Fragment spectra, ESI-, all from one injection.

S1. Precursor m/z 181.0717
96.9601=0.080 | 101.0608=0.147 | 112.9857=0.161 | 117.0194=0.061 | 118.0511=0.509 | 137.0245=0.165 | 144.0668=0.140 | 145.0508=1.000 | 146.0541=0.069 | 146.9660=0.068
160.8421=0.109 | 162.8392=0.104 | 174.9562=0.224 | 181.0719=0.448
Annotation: The ion is C6H13O6-.

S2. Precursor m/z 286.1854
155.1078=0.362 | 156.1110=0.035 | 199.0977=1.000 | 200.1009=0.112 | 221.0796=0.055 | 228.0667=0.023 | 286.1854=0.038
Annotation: Tentative composition C14H25N2O4-. The selected precursor is its M+1 isotope peak.

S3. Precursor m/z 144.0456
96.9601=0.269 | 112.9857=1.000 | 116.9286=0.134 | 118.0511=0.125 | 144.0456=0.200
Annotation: Tentative composition C9H6NO-. Much of the strong signal is not assigned to this ion.
